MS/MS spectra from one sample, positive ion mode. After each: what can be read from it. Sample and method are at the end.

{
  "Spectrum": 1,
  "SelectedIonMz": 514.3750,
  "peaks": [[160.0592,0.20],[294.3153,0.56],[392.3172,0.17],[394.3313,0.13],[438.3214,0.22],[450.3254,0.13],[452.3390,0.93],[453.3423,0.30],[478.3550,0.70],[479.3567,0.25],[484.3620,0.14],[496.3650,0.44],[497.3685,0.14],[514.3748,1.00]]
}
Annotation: Losses from the precursor: H2O to 496.3650, 2 H2O to 478.3550. Formula: undetermined. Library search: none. Observed at 577 s.

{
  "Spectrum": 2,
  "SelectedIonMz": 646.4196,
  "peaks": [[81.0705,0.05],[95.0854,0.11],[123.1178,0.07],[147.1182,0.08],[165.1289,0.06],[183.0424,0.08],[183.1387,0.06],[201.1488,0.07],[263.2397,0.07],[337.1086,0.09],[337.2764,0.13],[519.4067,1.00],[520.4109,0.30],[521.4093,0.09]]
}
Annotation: Small ions: 123.1178 C9H15+, 95.0854 C7H11+. Formula: undetermined. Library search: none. Observed at 574 s.

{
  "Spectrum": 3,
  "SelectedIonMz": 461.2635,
  "peaks": [[95.0900,0.03],[148.9971,0.31,"C2H7NaO4P+"],[155.0115,0.04],[223.0333,0.07,"C5H13NaO6P+"],[313.2721,0.36],[314.2790,0.10],[335.2624,0.04],[337.2716,0.09,"C19H38NaO3+"],[353.2689,0.09,"C21H37O4+"],[415.2294,0.05],[443.2514,0.03,"C21H41NaO6P+"],[461.2632,1.00,"precursor"]]
}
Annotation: Composition C21H43NaO7P+; not identified further. Class: Glycerophospholipids. Observed at 475 s.

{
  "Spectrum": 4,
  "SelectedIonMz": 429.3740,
  "peaks": [[105.0695,0.12,"C8H9+"],[121.1024,0.14],[133.1005,0.12,"C10H13+"],[147.1183,0.12],[149.0970,0.12,"C10H13O+"],[157.1017,0.20,"C12H13+"],[163.1120,0.20,"C11H15O+"],[177.1274,0.11,"C12H17O+"],[211.1490,0.12,"C16H19+"],[303.2706,0.14],[317.2843,0.21,"C22H37O+"],[393.3512,0.30,"C29H45+"],[411.3631,1.00,"C29H47O+"],[412.3675,0.21]]
}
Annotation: Likely formula C29H48O2 ([M+H]+, ion C29H49O2+). Class: Steroids and steroid derivatives. Observed at 578 s.
Structure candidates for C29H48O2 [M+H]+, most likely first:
- 0.12 6alpha-hydroxystigmast-4-en-3-one, CCC(CCC(C)C1CCC2C3CC(O)C4=CC(=O)CCC4(C)C3CCC12C)C(C)C
- 0.08 CCC(CCC(C)C1CCC2C3C(=O)C=C4CC(O)CCC4(C)C3CCC12C)C(C)C
- 0.80 none of these

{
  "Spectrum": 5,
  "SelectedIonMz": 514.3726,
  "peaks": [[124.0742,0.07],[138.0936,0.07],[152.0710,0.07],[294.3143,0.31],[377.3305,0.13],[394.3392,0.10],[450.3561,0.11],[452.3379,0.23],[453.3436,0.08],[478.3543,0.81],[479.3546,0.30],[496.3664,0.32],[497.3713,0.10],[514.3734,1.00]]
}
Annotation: Losses from the precursor: CH2O2 + H2O to 450.3561. Small ions: 152.0710 C8H10NO2+. Candidate ion formulas, none certain: C28H52NO7+, score 0.22. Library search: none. Observed at 546 s.

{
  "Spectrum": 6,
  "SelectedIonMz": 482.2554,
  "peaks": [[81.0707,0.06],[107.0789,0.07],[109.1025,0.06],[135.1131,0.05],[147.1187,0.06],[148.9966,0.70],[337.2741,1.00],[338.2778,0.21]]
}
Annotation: Small ions: 135.1131 C5H15N2O2+, 81.0707 C6H9+. Formula: undetermined. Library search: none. Observed at 453 s.

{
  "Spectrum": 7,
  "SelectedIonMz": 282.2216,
  "peaks": [[134.0960,0.76,"C9H12N+"],[135.1016,0.08],[210.1278,0.12,"C15H16N+"],[211.1317,0.09],[282.2211,1.00,"precursor"]]
}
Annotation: [M+H]+ of C20H27N; best candidate, uncertain: N-phenyl-4-(2,4,4-trimethylpentan-2-yl)aniline, CC(C)(C)CC(C)(C)c1ccc(Nc2ccccc2)cc1. Class: Benzene and substituted derivatives. Observed at 532 s.
Structure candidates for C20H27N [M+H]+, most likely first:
- 0.58 N-phenyl-4-(2,4,4-trimethylpentan-2-yl)aniline, CC(C)(C)CC(C)(C)c1ccc(Nc2ccccc2)cc1
- 0.10 DBDPA, CC(C)(C)c1ccc(Nc2ccc(C(C)(C)C)cc2)cc1
- 0.06 4-(2-methylheptan-2-yl)-N-phenylaniline, CCCCCC(C)(C)c1ccc(Nc2ccccc2)cc1
- 0.26 none of these

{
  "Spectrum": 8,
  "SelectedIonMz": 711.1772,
  "peaks": [[107.0500,0.11,"C7H7O+"],[123.0442,0.04,"C7H7O2+"],[127.0408,0.05],[147.0471,0.10],[177.0562,0.05],[231.0521,0.06],[253.0850,0.05,"C16H13O3+"],[317.0662,1.00,"C16H13O7+"],[318.0695,0.15],[483.1165,0.05,"C21H23O13+"],[622.0307,0.04]]
}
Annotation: Tentative composition C31H35O19+. Observed at 243 s.

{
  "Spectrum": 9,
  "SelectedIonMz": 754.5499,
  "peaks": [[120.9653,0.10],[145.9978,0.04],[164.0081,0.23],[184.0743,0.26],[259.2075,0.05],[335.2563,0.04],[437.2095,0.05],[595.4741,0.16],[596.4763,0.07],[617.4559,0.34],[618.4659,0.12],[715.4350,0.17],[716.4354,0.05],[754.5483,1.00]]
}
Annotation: Formula: undetermined. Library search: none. Observed at 584 s.

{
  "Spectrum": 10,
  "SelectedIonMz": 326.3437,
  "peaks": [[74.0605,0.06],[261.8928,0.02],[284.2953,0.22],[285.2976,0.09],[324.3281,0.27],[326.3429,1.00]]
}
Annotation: Likely formula C21H43NO ([M+H]+, ion C21H44NO+). Observed at 591 s.

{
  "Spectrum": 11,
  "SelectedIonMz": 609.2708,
  "peaks": [[483.3660,0.06],[515.2485,0.04],[531.2435,0.11],[532.2424,0.07,"C30H34N3O6+"],[549.2495,0.05,"C33H33N4O4+"],[550.2612,0.10],[551.2572,0.04,"C34H35N2O5+"],[559.2365,0.18,"C34H31N4O4+"],[560.2473,0.04],[577.2537,0.03],[591.2615,0.31,"C35H35N4O5+"],[592.2646,0.12],[607.2569,0.03],[609.2726,1.00,"precursor"]]
}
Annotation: Tentative composition C35H37N4O6+. Class: Tetrapyrroles and derivatives. Observed at 518 s.

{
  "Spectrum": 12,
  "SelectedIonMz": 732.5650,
  "peaks": [[261.2228,0.05,"C18H29O+"],[262.2543,0.15,"C18H32N+"],[272.2594,0.06,"C16H34NO2+"],[280.2647,0.28,"C18H34NO+"],[298.2761,0.17,"C18H36NO2+"],[304.2645,0.06,"C20H34NO+"],[534.4904,0.14,"C34H64NO3+"],[535.4948,0.06],[552.5017,0.76,"C34H66NO4+"],[553.5053,0.27],[570.5116,0.33,"C34H68NO5+"],[571.5162,0.13],[595.4751,1.00],[596.4771,0.25]]
}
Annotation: Composition C40H78NO10+; not identified further. Class: Sphingolipids. Observed at 582 s.

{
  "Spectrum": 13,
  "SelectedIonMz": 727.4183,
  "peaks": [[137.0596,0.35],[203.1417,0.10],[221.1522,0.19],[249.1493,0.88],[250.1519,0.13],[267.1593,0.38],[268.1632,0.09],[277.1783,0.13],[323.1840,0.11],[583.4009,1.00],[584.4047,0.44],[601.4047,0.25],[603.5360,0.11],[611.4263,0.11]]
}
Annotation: Formula: undetermined. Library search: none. Observed at 503 s.

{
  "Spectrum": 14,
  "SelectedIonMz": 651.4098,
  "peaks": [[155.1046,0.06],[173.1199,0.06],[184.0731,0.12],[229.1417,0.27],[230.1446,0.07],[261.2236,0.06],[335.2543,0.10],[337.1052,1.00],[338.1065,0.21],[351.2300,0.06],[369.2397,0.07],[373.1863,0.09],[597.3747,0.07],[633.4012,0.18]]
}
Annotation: Losses from the precursor: H2O to 633.4012. Formula: undetermined. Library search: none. Observed at 479 s.

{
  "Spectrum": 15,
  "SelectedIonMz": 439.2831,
  "peaks": [[98.9849,0.20,"H4O4P+"],[127.0154,0.25,"C2H8O4P+"],[155.0101,0.52,"C3H8O5P+"],[183.0424,0.37,"C5H12O5P+"],[201.0520,0.09,"C5H14O6P+"],[239.2352,0.04],[313.2737,1.00,"C19H37O3+"],[314.2773,0.26]]
}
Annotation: Tentatively CCCCCCCCCCCCCCCC(=O)OCC(O)COP(=O)(O)OCC or a related isomer (C21H43O7P, [M+H]+). Class: Glycerophospholipids. Observed at 475 s.
Structure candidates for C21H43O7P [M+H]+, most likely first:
- 0.69 CCCCCCCCCCCCCCCC(=O)OCC(O)COP(=O)(O)OCC
- 0.07 CCCCCCCCCCCCCCCC(=O)OCC(O)COP(=O)(OC)OC
- 0.24 none of these

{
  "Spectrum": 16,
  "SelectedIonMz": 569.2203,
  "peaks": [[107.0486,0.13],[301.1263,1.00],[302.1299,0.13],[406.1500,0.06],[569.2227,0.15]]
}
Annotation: Candidate ion formulas, none certain: C22H37N2O15+, score 0.15. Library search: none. Observed at 240 s.

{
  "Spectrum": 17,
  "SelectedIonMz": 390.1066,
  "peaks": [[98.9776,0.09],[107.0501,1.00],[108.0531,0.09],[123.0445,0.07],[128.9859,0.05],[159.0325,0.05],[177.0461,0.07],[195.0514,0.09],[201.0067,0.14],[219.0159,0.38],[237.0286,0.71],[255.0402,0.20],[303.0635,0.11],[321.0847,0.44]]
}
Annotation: Small ions: 123.0445 C7H7O2+, 107.0501 C7H7O+. Formula: undetermined. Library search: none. Observed at 244 s.

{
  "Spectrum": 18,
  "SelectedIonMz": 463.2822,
  "peaks": [[81.0708,0.05,"C6H9+"],[95.0862,0.09,"C7H11+"],[98.9847,0.08,"H4O4P+"],[109.1008,0.05,"C8H13+"],[123.1158,0.04],[127.0156,0.12,"C2H8O4P+"],[155.0102,0.07,"C3H8O5P+"],[183.0412,0.07,"C5H12O5P+"],[201.0517,0.05,"C5H14O6P+"],[337.2734,1.00,"C21H37O3+"],[338.2769,0.25]]
}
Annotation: Tentatively CCCCCC=CCC=CCCCCCCCC(=O)OCC(O)COP(=O)(O)OCC or a related isomer (C23H43O7P, [M+H]+). Class: Glycerophospholipids. Observed at 451 s.
Structure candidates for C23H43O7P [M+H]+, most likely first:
- 0.41 CCCCCC=CCC=CCCCCCCCC(=O)OCC(O)COP(=O)(O)OCC
- 0.05 CCCCCC=CCC=CCCCCCCCC(=O)OC(CO)COP(=O)(O)OCC (in silico)
- 0.54 none of these

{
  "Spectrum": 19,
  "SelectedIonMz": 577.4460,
  "peaks": [[85.0289,0.15,"C4H5O2+"],[123.1161,0.10,"C9H15+"],[135.1169,0.15,"C10H15+"],[145.0496,0.20,"C6H9O4+"],[147.1181,0.13],[149.1332,0.17,"C11H17+"],[151.1483,0.10,"C11H19+"],[161.1350,0.19],[175.1492,0.13,"C13H19+"],[189.1629,0.12,"C14H21+"],[203.1794,0.13,"C15H23+"],[315.3036,0.11,"C23H39+"],[397.3835,1.00,"C29H49+"],[398.3925,0.28,"C29H50+•"]]
}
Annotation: Likely Daucosterol, CCC(CCC(C)C1CCC2C3CC=C4CC(OC5OC(CO)C(O)C(O)C5O)CCC4(C)C3CCC12C)C(C)C or a close isomer (C35H60O6, [M+H]+). Observed at 575 s.
Structure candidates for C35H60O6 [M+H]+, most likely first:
- 0.77 Daucosterol, CCC(CCC(C)C1CCC2C3CC=C4CC(OC5OC(CO)C(O)C(O)C5O)CCC4(C)C3CCC12C)C(C)C
- 0.03 CCC(CC(C)C)CC(C)C1CCC2C3CC=C4CCC(OC5OC(CO)C(O)C(O)C5O)CC4(C)C3CCC12C
- 0.03 CCC(CCCC1CCC2C3CC=C4CC(OC5OC(CO)C(O)C(O)C5O)CCC4(C)C3C(C)CC12C)C(C)C
- 0.03 CCC(CCC(C)C1CCC2CC3CC=C4C(OC5OC(CO)C(O)C(O)C5O)CCCC4(C)C3CC21C)C(C)C
- 0.14 none of these

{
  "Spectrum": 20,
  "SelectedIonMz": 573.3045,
  "peaks": [[155.0139,0.10],[239.2384,0.04,"C16H31O+"],[313.2738,1.00,"C19H37O3+"],[314.2787,0.17],[315.2758,0.04],[335.0725,0.04,"C9H20O11P+"]]
}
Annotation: Likely the lipid LPI 16:0 (C25H49O12P, [M+H]+). Observed at 411 s.

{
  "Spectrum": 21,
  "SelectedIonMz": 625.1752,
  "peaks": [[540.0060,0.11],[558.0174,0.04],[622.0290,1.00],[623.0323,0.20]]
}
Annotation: Composition C28H33O16+; not identified further. Much of the strong signal is not assigned to this ion. Observed at 241 s.

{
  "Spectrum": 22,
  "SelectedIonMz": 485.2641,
  "peaks": [[95.0878,0.05],[123.1152,0.05],[148.9974,1.00,"C2H7NaO4P+"],[167.0076,0.05,"C2H9NaO5P+"],[223.0335,0.07,"C5H13NaO6P+"],[263.2381,0.05,"C18H31O+"],[337.2730,0.67],[338.2773,0.20],[359.2555,0.05,"C21H36NaO3+"],[377.2675,0.05],[485.2627,0.32,"precursor"]]
}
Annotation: Tentatively CCCCCC=CCC=CCCCCCCCC(=O)OCC(O)COP(=O)(O)OCC or a related isomer (C23H43O7P, [M+Na]+). Class: Glycerophospholipids. Observed at 451 s.
Structure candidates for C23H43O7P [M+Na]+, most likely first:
- 0.35 CCCCCC=CCC=CCCCCCCCC(=O)OCC(O)COP(=O)(O)OCC
- 0.07 CCCCCC=CCC=CCCCCCCCC(=O)OCC(O)COP(=O)(OC)OC (in silico)
- 0.58 none of these

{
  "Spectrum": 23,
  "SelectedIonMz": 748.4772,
  "peaks": [[137.0601,0.23,"C8H9O2+"],[249.1871,0.20],[277.1807,1.00,"C17H25O3+"],[278.1807,0.23],[313.2727,0.28,"C19H37O3+"],[320.2252,0.12],[351.2182,0.17,"C20H31O5+"],[589.4467,0.96,"C36H61O6+"],[590.4504,0.41],[607.4558,0.21,"C36H63O7+"],[608.4598,0.22,"C36H65O5P+•"],[623.3936,0.67,"C31H60O10P+"],[624.3970,0.22],[748.4822,0.12,"precursor"]]
}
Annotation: Tentative composition C38H71NO11P+. Observed at 502 s.

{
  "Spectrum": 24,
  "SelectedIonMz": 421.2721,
  "peaks": [[98.9838,0.34,"H4O4P+"],[155.0097,1.00,"C3H8O5P+"],[180.9884,0.05],[183.0414,0.57,"C5H12O5P+"]]
}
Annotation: Tentative composition C21H42O6P+. Observed at 473 s.

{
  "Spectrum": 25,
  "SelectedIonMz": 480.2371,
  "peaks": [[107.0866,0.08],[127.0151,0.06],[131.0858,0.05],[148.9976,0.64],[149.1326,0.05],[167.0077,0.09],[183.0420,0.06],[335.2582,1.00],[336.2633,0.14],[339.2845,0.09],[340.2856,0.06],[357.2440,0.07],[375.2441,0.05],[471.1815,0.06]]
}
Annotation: Small ions: 149.1326 C11H17+, 131.0858 C10H11+, 107.0866 C8H11+. Formula: undetermined. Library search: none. Observed at 428 s.

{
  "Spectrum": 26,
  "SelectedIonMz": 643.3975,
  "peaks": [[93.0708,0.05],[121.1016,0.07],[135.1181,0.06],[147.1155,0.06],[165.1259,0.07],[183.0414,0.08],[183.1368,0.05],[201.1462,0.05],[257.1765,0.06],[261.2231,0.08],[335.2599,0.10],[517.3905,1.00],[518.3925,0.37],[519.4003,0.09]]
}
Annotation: Small ions: 121.1016 C9H13+, 93.0708 C7H9+. Formula: undetermined. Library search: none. Observed at 539 s.

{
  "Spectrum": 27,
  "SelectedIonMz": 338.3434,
  "peaks": [[83.0867,0.28],[93.0712,0.29],[95.0849,0.30,"C7H11+"],[97.1023,0.58,"C7H13+"],[109.1021,0.33,"C8H13+"],[111.0817,0.34],[121.1015,0.37,"C9H13+"],[125.0970,0.27,"C8H13O+"],[135.1182,0.45],[142.1216,0.30],[149.1340,0.37],[303.3063,0.32,"C22H39+"],[321.3168,0.30,"C22H41O+"],[338.3429,1.00,"precursor"]]
}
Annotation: Likely formula C22H43NO ([M+H]+, ion C22H44NO+). Class: Fatty Acyls. Observed at 583 s.

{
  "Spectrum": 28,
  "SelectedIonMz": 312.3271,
  "peaks": [[88.0768,0.10,"C4H10NO+"],[105.0377,0.02],[149.0605,0.05],[242.2908,0.01],[310.3161,0.02],[312.3271,1.00,"precursor"]]
}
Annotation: Likely formula C20H41NO ([M+H]+, ion C20H42NO+). This scan alone may not settle the call. Observed at 566 s.
Structure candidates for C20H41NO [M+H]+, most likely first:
- 0.14 N-hexadecylbutanamide, CCCCCCCCCCCCCCCCNC(=O)CCC
- 0.05 N-hexadecyl-2-methylpropanamide, CCCCCCCCCCCCCCCCNC(=O)C(C)C
- 0.04 4-hexadecylmorpholine, CCCCCCCCCCCCCCCCN1CCOCC1
- 0.77 none of these

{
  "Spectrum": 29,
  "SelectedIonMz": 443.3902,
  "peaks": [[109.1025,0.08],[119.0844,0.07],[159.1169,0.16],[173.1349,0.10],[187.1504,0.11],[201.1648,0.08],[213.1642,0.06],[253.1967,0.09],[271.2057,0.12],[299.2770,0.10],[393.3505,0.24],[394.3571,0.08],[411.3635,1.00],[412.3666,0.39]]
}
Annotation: Losses from the precursor: CH4O to 411.3635. Small ions: 159.1169 C12H15+. Formula: undetermined. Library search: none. Observed at 554 s.

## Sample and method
Source given for the study: food metagenome
MS platform: maXis
Preparation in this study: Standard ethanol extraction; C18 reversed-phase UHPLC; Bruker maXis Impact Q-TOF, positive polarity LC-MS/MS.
Study design: Untargeted metabolomics survey of many fruits, vegetables and herbs as part of the Global FoodOmics project. Each food item is extracted with ethanol and profiled by LC-MS/MS, with solvent blanks between samples.
Method: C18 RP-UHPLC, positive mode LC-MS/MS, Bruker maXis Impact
Extract: ethanol
Material: zucchini
Data set: GFOP - Food - Plate2 fruit vegetable
Keywords: Global FoodOmics, GFOP, Food, fruit, vegetable, microbiome
Accession: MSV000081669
